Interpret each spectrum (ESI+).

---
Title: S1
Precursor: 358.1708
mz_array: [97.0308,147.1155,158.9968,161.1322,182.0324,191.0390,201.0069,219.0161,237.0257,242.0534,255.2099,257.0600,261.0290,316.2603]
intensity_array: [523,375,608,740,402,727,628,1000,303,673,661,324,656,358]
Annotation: Unknown. It comes off at 3.5 min.

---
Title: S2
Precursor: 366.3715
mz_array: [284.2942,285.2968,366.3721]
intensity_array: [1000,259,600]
ann: ["C18H38NO+ loss of C6H10",null,"C24H48NO+ precursor"]
Annotation: [M+H]+ of C24H47NO; probably N-cyclohexyloctadecanamide, CCCCCCCCCCCCCCCCCC(=O)NC1CCCCC1 or a near isomer. Class: Fatty Acyls. It comes off at 8.9 min.
Structure candidates for C24H47NO [M+H]+, most likely first: N-cyclohexyloctadecanamide, CCCCCCCCCCCCCCCCCC(=O)NC1CCCCC1 (78%) | none of these (22%)

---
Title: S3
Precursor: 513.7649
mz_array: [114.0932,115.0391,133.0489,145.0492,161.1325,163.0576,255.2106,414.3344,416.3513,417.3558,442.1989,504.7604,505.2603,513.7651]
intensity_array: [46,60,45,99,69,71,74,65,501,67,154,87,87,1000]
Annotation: By mass alone: 161.1325 C12H17+, 115.0391 C5H7O3+. It comes off at 3.5 min.

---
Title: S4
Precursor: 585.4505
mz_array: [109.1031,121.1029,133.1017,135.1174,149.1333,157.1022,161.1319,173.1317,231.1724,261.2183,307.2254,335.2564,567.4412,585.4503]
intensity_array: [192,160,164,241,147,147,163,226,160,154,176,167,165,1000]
ann: [null,null,"C10H13+","C10H15+","C11H17+","C12H13+","C12H17+","C13H17+",null,null,"C19H31O3+","C21H35O3+","C37H59O4+ loss of H2O","C37H61O5+ precursor"]
Annotation: Best ion formula, uncertain: C37H61O5+. It comes off at 8.5 min.

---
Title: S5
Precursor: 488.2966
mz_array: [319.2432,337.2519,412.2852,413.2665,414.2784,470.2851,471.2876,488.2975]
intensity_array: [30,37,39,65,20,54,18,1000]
ann: ["C24H31+",null,null,"C24H38NaO4+ loss of C2H5NO2",null,"C26H41NNaO5+ loss of H2O",null,"C26H43NNaO6+ precursor"]
Annotation: Tentatively glycocholic acid, CC(CCC(=O)NCC(=O)O)C1CCC2C3C(O)CC4CC(O)CCC4(C)C3CC(O)C12C (C26H43NO6, [M+Na]+). It comes off at 4.2 min.
Structure candidates for C26H43NO6 [M+Na]+, most likely first: glycocholic acid, CC(CCC(=O)NCC(=O)O)C1CCC2C3C(O)CC4CC(O)CCC4(C)C3CC(O)C12C (58%) | CC(CCC(=O)NCC(=O)O)C1CCC2C3CC(O)C4CC(O)CCC4(C)C3CC(O)C12C (4%) | none of these (38%)

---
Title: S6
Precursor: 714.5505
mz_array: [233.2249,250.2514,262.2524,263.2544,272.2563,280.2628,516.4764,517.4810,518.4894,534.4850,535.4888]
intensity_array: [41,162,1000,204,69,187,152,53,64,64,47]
ann: ["C17H29+","C17H32N+","C18H32N+",null,null,"C18H34NO+","C34H62NO2+",null,"C34H64NO2+","C34H64NO3+","C38H63O+"]
Annotation: Tentatively the lipid HexCer 34:2;O3 (C40H75NO9, [M+H]+). It comes off at 8.7 min.

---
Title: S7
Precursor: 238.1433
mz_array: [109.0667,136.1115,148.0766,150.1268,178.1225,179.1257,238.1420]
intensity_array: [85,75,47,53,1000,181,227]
ann: [null,"C9H14N+","C9H10NO+ loss of C4H10O2","C10H16N+ loss of C3H4O3","C11H16NO+ loss of C2H4O2",null,"C13H20NO3+ precursor"]
Annotation: Likely formula C13H19NO3 ([M+H]+, ion C13H20NO3+). It comes off at 4.3 min.

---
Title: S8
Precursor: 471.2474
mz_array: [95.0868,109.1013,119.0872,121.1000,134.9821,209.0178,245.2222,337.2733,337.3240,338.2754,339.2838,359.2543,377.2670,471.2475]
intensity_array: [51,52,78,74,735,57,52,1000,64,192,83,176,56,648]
ann: ["C7H11+","C8H13+",null,null,"CH5NaO4P+","C4H11NaO6P+",null,null,null,null,null,"C21H36NaO3+","C21H38NaO4+ loss of CH3O3P","C22H41NaO7P+ precursor"]
Annotation: Tentatively CCCCCC=CCC=CCCCCCCCC(=O)OCC(O)COP(=O)(O)OC or a related isomer (C22H41O7P, [M+Na]+). It comes off at 6.1 min.
Structure candidates for C22H41O7P [M+Na]+, most likely first: CCCCCC=CCC=CCCCCCCCC(=O)OCC(O)COP(=O)(O)OC (55%) | CCCCCC=CCC=CCCCCCCCC(=O)OC(CO)COP(=O)(O)OC (in silico) (6%) | none of these (39%)

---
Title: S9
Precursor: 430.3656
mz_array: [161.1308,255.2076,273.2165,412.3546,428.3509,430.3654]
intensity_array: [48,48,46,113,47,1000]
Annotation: The ion is C28H48NO2+. This scan alone may not settle the call. It comes off at 3.6 min.

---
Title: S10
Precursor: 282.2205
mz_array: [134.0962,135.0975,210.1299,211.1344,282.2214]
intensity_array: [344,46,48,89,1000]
ann: ["C9H12N+",null,null,null,"C20H28N+ precursor"]
Annotation: Tentatively N-phenyl-4-(2,4,4-trimethylpentan-2-yl)aniline, CC(C)(C)CC(C)(C)c1ccc(Nc2ccccc2)cc1 (C20H27N, [M+H]+). It comes off at 7.6 min.
Structure candidates for C20H27N [M+H]+, most likely first: N-phenyl-4-(2,4,4-trimethylpentan-2-yl)aniline, CC(C)(C)CC(C)(C)c1ccc(Nc2ccccc2)cc1 (58%) | DBDPA, CC(C)(C)c1ccc(Nc2ccc(C(C)(C)C)cc2)cc1 (10%) | 4-(2-methylheptan-2-yl)-N-phenylaniline, CCCCCC(C)(C)c1ccc(Nc2ccccc2)cc1 (6%) | none of these (26%)

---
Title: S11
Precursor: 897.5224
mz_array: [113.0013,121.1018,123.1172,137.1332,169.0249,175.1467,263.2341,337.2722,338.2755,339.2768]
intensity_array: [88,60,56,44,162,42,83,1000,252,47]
ann: ["CH6O4P+","C9H13+","C9H15+","C10H17+","C4H10O5P+",null,null,"C21H37O3+",null,null]
Annotation: Best ion formula, uncertain: C44H83O14P2+. This ion alone may not settle the call. It comes off at 6.1 min.

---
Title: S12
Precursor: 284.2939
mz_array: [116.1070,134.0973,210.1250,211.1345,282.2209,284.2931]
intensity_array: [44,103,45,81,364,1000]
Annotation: Best ion formula, uncertain: C18H38NO+. It comes off at 7.6 min.

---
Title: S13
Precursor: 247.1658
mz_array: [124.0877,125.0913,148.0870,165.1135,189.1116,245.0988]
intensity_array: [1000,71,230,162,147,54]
ann: ["C6H10N3+",null,"C8H10N3+ loss of C4H9N3","C8H13N4+ loss of C4H6N2",null,null]
Annotation: Best ion formula, uncertain: C12H19N6+. It comes off at 8.6 min.

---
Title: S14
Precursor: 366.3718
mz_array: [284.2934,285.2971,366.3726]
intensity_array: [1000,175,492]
ann: ["C18H38NO+ loss of C6H10",null,"C24H48NO+ precursor"]
Annotation: Tentatively N-cyclohexyloctadecanamide, CCCCCCCCCCCCCCCCCC(=O)NC1CCCCC1 or a related isomer (C24H47NO, [M+H]+). It comes off at 9.0 min.
Structure candidates for C24H47NO [M+H]+, most likely first: N-cyclohexyloctadecanamide, CCCCCCCCCCCCCCCCCC(=O)NC1CCCCC1 (66%) | none of these (34%)

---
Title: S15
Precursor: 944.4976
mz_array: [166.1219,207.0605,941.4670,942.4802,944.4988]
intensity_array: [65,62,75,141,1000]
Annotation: Best ion formula, uncertain: C48H75NNaO16+. It comes off at 3.7 min.

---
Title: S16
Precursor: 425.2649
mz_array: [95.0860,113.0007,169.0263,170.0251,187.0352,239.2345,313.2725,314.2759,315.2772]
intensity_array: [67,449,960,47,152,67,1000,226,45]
ann: ["C7H11+","CH6O4P+","C4H10O5P+",null,null,null,"C19H37O3+",null,null]
Annotation: Tentatively CCCCCCCCCCCCCCCC(=O)OCC(O)COP(=O)(O)OC or a related isomer (C20H41O7P, [M+H]+). It comes off at 6.6 min.
Structure candidates for C20H41O7P [M+H]+, most likely first: CCCCCCCCCCCCCCCC(=O)OCC(O)COP(=O)(O)OC (62%) | CCCCCCCCCCCCCCCC(=O)OC(CO)COP(=O)(O)OC (in silico) (5%) | none of these (33%)

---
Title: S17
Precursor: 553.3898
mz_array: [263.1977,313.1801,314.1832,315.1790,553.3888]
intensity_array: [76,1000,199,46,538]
ann: ["C15H28NaO2+","C15H30NaO3S+",null,null,"C30H58NaO5S+ precursor"]
Annotation: Likely formula C30H58O5S ([M+Na]+, ion C30H58NaO5S+). It comes off at 9.3 min.
Structure candidates for C30H58O5S [M+Na]+, most likely first: Didodecyl 3,3'-sulphinylbispropionate, CCCCCCCCCCCCOC(=O)CC[S+]([O-])CCC(=O)OCCCCCCCCCCCC (37%) | none of these (63%)

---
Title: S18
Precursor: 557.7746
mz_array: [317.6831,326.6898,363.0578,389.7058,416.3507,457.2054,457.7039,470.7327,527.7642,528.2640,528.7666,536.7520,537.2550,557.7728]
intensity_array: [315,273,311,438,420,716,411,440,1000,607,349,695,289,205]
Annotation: Losses from the precursor: CH2O to 527.7642. It comes off at 3.5 min.

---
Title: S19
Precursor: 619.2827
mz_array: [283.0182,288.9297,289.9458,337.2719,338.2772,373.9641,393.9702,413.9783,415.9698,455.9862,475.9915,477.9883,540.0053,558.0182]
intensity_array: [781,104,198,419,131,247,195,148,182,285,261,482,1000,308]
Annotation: Best ion formula, uncertain: C27H49NaO12P+. Some main peaks are unassigned, so the spectrum may be mixed. It comes off at 5.3 min.

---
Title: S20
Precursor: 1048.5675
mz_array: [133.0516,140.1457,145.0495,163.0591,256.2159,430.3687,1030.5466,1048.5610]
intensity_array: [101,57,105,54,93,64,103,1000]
ann: [null,null,"C6H9O4+","C6H11O5+",null,"C28H48NO2+",null,"C51H86NO21+ precursor"]
Annotation: Best ion formula, uncertain: C51H86NO21+. It comes off at 3.6 min.
Structure candidates, most likely first: Commersonine, CC1CCC2C(C)C3C(CC4C5CCC6CC(OC7OC(CO)C(OC8OC(CO)C(O)C(OC9OC(CO)C(O)C(O)C9O)C8OC8OC(CO)C(O)C(O)C8O)C(O)C7O)CCC6(C)C5CCC43C)N2C1 as [M+H]+ (22%) | Musennin, CC1(C)CCC2(C(=O)O)C(O)CC3(C)C(=CCC4C5(C)CCC(OC6OCC(O)C(O)C6OC6OCC(O)C(O)C6OC6OCC(O)C(OC7OC(CO)C(O)C(O)C7O)C6O)C(C)(C)C5CCC43C)C2C1 as [M+NH4]+ (17%) | CC1CCC2(OC3CC4C5CCC6CC(OC7OC(CO)C(OC8OC(CO)C(O)C(O)C8OC8OCC(O)C(O)C8OC8OC(CO)C(O)C(O)C8O)C(O)C7O)CCC6(C)C5CCC4(C)C3C2C)N(C)C1 as [M+H]+ (in silico) (4%) | CC(O)COC(=O)C1(C)C(O)CCC2(C)C1CCC1(C)C2CC=C2C3CC(C)(C)CCC3(C(=O)OC3OC(COC4OC(CO)C(O)C(O)C4O)C(O)C(OC4OC(CO)C(O)C(O)C4O)C3O)CCC21C as [M+NH4]+ (3%) | none of these (54%)

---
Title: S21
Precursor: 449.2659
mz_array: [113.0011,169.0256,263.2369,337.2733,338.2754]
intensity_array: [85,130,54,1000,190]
ann: ["CH6O4P+","C4H10O5P+","C18H31O+","C21H37O3+",null]
Annotation: Tentatively CCCCCC=CCC=CCCCCCCCC(=O)OCC(O)COP(=O)(O)OC or a related isomer (C22H41O7P, [M+H]+). It comes off at 6.1 min.
Structure candidates for C22H41O7P [M+H]+, most likely first: CCCCCC=CCC=CCCCCCCCC(=O)OCC(O)COP(=O)(O)OC (60%) | CCCCCC=CCC=CCCCCCCCC(=O)OC(CO)COP(=O)(O)OC (in silico) (4%) | none of these (36%)

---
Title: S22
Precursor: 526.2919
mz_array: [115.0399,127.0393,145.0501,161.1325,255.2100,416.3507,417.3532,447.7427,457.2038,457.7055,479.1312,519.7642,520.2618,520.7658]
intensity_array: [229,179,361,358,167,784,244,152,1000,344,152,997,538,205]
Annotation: By mass alone: 161.1325 C12H17+. It comes off at 3.6 min.

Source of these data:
Sample origin: Solanum lycopersicum
Acquired on: maXis
Sample: method: maXis QTOF, C18, positive mode; material: petiole
Project: 3D Nightshade MaXis
